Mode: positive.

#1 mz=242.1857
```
225.1595 [100] [C12H21N2O2+ loss of NH3];
141.1023 [82] [C7H13N2O+];
114.0671 [65];
152.1432 [59] [C10H18N+ loss of C2H6N2O2];
113.1087 [45] [C6H13N2+];
197.1651 [36] [C11H21N2O+ loss of CH3NO];
113.0369 [33] [C9H5+];
142.1057 [23];
112.0772 [22];
84.0827 [18];
85.0394 [17] [C3H5N2O+];
178.0948 [17];
152.0660 [14];
170.1068 [14];
94.0710 [14];
169.0942 [12];
194.0682 [12];
151.0310 [12];
176.0697 [12];
153.1455 [11];
143.0518 [11];
96.0793 [11] [C6H10N+];
86.0967 [10] [C5H12N+];
177.0693 [10];
149.0365 [10];
135.0145 [9];
112.1143 [9];
161.0549 [9];
226.1567 [9] [C11H20N3O2+ loss of CH4];
97.0662 [8] [C6H9O+];
150.9578 [8];
83.0658 [8];
177.0858 [8];
195.1115 [8];
196.1391 [8];
242.1849 [8] [precursor]
```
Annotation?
Likely formula C12H23N3O2 ([M+H]+, ion C12H24N3O2+). A better scan would help confirm this. Estimated probability 0.80. Retention time: 36 s.
Ranked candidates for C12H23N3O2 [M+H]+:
- 3-(4-aminobutyl)-6-(2-methylpropyl)piperazine-2,5-dione, CC(C)CC1NC(=O)C(CCCCN)NC1=O (0.24)
- 3-(4-aminobutyl)-6-[(2S)-butan-2-yl]piperazine-2,5-dione, CCC(C)C1NC(=O)C(CCCCN)NC1=O (in silico) (0.07)
- not listed (0.69)

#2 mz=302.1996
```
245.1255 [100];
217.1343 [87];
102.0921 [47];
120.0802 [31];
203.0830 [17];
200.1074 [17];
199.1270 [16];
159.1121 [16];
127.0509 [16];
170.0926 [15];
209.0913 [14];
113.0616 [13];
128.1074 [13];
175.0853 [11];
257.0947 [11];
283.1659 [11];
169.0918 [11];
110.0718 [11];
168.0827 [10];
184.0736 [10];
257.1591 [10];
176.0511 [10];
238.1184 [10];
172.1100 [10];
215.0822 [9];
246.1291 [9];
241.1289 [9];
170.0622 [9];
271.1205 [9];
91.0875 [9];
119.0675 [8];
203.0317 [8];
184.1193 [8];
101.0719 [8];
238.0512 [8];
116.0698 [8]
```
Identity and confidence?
By mass alone: 101.0719 C4H9N2O+, 91.0875 C3H11N2O+. Retention time: 44 s.

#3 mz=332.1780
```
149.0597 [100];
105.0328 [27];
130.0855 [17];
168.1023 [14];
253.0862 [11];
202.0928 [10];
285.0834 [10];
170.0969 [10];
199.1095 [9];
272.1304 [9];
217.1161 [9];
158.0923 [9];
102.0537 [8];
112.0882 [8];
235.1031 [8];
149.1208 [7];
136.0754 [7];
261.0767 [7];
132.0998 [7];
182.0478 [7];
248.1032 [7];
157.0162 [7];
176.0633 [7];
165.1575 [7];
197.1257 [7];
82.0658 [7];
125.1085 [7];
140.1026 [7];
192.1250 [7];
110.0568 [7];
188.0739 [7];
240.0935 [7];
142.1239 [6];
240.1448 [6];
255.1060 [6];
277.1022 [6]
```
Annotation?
By mass alone: 142.1239 C8H16NO+, 125.1085 C7H13N2+, 102.0537 C4H8NO2+, 82.0658 C5H8N+. Retention time: 58 s.

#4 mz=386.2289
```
110.0705 [100] [C5H8N3+];
386.2303 [73] [precursor];
340.2241 [57] [C17H30N3O4+ loss of CH2O2];
156.0763 [20] [C6H10N3O2+];
136.0744 [15] [C8H10NO+];
132.0647 [15] [C5H10NO3+];
225.1295 [12];
194.0795 [11] [C10H12NO3+];
322.2143 [11] [C17H28N3O3+ loss of CH2O2 + H2O];
202.0808 [10] [C7H12N3O4+];
95.0652 [10];
122.0746 [9];
261.1997 [9];
235.1073 [9];
173.1378 [9];
231.1160 [8];
149.1299 [8];
81.0361 [8];
263.0919 [8];
237.0896 [8];
85.0312 [8];
174.1286 [8] [C12H16N+];
164.0698 [8] [C9H10NO2+];
384.2169 [8];
179.0895 [7];
221.1009 [7] [C9H17O6+];
223.1058 [7] [C11H15N2O3+];
289.9762 [7];
341.2090 [7] [C17H29N2O5+ loss of CH3NO];
250.1102 [7];
97.0387 [7] [C4H5N2O+];
137.0583 [7] [C8H9O2+];
140.0008 [7];
106.0638 [7] [C7H8N+];
277.1278 [7];
194.1022 [7] [C7H16NO5+]
```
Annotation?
Ion formula probably C18H32N3O6+. A better scan would help confirm this. Estimated probability 0.69. Retention time: 96 s.

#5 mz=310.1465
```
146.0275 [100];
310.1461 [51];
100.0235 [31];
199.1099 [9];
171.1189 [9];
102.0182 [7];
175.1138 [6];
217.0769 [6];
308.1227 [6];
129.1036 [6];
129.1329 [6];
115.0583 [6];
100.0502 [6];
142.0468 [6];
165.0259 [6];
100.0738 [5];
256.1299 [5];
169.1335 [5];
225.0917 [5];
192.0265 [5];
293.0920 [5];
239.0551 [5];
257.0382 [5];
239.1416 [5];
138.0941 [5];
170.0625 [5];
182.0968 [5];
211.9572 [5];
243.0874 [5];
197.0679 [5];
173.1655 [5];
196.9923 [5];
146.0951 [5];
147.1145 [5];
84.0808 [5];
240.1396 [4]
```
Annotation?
By mass alone: 129.1036 C6H13N2O+, 102.0182 C3H4NO3+. Retention time: 128 s.

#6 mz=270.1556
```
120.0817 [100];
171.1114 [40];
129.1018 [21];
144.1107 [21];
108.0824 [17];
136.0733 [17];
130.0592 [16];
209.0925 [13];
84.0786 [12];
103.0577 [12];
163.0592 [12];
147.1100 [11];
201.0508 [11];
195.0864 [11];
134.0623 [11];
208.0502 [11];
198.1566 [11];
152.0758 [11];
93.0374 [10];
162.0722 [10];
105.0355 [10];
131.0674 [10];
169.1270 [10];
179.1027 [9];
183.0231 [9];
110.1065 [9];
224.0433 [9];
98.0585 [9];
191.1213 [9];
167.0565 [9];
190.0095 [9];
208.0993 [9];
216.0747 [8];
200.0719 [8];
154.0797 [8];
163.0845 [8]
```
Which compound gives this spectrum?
By mass alone: 84.0786 C5H10N+. Retention time: 137 s.

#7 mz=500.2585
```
274.1873 [100];
183.1490 [93] [C10H19N2O+];
175.1188 [87];
231.0976 [73];
213.0871 [56];
340.1831 [54];
241.0819 [50];
243.1329 [50];
110.0728 [47];
167.0810 [43];
195.0786 [40];
201.1250 [39];
211.1435 [39];
257.1577 [36];
208.1058 [28];
200.1377 [28];
102.0558 [27] [C4H8NO2+];
215.1382 [27];
362.2066 [26];
258.1042 [25];
209.0945 [25];
86.0974 [24] [C5H12N+];
129.0657 [24];
116.0705 [24] [C5H10NO2+];
213.1226 [24];
240.1024 [24];
130.0462 [22];
84.0450 [19] [C4H6NO+];
184.0794 [18];
403.2343 [18];
319.1190 [18];
101.0711 [17] [C4H9N2O+];
229.1188 [16];
138.0506 [16];
180.1154 [16];
212.1407 [16]
```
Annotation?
Ion formula probably C22H35N7NaO5+. Another ion of the same compound would help confirm this. Estimated probability 0.62. Retention time: 161 s.

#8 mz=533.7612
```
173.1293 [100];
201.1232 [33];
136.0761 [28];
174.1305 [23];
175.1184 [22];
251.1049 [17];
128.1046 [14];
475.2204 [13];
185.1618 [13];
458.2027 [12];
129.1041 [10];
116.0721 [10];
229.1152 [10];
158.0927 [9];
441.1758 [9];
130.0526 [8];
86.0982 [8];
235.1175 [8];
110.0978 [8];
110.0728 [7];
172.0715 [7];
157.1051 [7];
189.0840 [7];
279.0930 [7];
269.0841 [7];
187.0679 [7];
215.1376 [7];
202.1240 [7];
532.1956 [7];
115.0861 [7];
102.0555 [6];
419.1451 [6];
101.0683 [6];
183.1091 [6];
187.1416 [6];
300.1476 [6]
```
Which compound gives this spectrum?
By mass alone: 116.0721 C5H10NO2+, 115.0861 C5H11N2O+, 110.0978 C7H12N+, 102.0555 C4H8NO2+. Retention time: 161 s.

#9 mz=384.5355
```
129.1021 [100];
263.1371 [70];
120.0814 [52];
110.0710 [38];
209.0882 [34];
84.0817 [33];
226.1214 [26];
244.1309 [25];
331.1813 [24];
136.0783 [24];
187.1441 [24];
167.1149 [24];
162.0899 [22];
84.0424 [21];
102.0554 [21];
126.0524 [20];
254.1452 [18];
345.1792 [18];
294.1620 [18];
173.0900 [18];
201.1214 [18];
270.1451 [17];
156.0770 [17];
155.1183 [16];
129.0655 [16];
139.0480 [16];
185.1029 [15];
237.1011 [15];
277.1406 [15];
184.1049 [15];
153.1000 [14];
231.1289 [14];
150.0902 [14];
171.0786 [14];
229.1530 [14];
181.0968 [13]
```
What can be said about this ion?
By mass alone: 102.0554 C4H8NO2+, 84.0817 C5H10N+. Retention time: 163 s.

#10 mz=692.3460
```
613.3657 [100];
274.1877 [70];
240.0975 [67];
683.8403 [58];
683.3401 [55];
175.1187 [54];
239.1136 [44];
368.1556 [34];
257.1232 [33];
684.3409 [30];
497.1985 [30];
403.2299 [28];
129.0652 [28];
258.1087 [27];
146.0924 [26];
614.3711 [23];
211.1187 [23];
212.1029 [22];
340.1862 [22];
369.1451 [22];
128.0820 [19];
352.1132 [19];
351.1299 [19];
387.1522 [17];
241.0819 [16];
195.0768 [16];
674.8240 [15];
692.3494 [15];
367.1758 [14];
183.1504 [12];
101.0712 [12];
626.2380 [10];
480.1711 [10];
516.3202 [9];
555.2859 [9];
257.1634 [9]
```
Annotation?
By mass alone: 101.0712 C4H9N2O+. Retention time: 164 s.

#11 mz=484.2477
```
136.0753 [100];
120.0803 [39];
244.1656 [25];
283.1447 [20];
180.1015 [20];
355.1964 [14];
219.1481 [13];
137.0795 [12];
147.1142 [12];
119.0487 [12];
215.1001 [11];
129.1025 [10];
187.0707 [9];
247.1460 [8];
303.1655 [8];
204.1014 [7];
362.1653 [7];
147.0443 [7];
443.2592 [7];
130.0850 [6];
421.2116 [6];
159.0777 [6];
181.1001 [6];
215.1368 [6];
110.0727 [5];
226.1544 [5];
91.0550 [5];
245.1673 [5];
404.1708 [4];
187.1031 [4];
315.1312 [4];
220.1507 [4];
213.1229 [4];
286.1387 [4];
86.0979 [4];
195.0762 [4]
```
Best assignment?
Formula candidates: C19H38N3O11+ (91% of fragment height). Retention time: 169 s.

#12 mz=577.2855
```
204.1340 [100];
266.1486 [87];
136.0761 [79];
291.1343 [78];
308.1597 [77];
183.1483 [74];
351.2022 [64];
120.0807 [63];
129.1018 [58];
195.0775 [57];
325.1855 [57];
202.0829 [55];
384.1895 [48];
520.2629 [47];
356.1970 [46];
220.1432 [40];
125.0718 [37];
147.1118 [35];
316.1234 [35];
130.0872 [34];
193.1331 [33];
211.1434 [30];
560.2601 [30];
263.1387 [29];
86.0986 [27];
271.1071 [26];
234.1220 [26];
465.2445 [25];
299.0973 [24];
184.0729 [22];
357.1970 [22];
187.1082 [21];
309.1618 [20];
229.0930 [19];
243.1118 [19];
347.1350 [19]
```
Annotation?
Losses from the precursor: NH3 to 560.2601. Formula candidates: C28H41N4O9+ (100% of fragment height). Retention time: 175 s.

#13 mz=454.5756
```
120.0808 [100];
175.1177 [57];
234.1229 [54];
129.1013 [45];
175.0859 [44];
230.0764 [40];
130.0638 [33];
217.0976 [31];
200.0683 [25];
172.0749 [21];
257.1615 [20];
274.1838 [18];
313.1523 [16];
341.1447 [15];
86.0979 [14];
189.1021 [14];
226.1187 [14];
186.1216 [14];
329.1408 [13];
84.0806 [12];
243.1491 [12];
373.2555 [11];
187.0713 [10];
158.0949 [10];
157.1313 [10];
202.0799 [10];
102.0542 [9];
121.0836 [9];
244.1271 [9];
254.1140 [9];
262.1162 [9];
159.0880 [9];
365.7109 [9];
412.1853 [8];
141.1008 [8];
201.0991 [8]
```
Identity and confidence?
By mass alone: 102.0542 C4H8NO2+, 86.0979 C5H12N+, 84.0806 C5H10N+. Retention time: 179 s.

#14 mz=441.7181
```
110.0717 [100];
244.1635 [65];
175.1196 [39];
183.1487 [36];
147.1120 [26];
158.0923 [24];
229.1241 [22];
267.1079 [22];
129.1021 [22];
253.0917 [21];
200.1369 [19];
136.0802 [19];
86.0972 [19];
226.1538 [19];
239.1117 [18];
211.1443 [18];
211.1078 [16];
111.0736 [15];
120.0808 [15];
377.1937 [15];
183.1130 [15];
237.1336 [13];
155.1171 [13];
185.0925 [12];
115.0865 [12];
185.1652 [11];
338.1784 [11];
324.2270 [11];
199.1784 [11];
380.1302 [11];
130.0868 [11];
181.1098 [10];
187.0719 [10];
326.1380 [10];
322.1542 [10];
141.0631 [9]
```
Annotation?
By mass alone: 115.0865 C5H11N2O+, 86.0972 C5H12N+. Retention time: 190 s.

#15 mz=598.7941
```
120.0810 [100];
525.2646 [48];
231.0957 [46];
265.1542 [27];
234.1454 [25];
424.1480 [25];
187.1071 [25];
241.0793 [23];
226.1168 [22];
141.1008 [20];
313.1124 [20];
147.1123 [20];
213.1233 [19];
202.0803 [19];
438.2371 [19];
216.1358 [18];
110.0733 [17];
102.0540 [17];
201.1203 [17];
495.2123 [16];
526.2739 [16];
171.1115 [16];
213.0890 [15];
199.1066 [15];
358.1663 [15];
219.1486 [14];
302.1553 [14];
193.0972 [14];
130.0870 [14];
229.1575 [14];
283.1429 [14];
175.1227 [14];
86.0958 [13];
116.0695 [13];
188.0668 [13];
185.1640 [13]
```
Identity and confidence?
By mass alone: 116.0695 C5H10NO2+, 102.0540 C4H8NO2+, 86.0958 C5H12N+. Retention time: 191 s.

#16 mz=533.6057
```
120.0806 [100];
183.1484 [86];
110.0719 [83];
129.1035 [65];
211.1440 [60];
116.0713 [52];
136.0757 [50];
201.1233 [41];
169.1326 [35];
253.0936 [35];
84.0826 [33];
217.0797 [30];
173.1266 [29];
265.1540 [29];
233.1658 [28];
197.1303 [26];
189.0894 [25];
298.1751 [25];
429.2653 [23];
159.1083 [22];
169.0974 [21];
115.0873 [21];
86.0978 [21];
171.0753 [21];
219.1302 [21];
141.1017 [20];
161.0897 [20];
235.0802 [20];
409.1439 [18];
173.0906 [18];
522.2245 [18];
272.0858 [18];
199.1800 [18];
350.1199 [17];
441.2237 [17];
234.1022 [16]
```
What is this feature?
By mass alone: 161.0897 C6H13N2O3+, 129.1035 C6H13N2O+, 116.0713 C5H10NO2+, 115.0873 C5H11N2O+, 86.0978 C5H12N+. Retention time: 192 s.

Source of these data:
Organism: Mus musculus
MS platform: impact
Method: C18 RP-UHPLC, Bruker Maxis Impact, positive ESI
Extract: methanol-water (1:1)
Material: caecum tissue
Health: healthy
Project: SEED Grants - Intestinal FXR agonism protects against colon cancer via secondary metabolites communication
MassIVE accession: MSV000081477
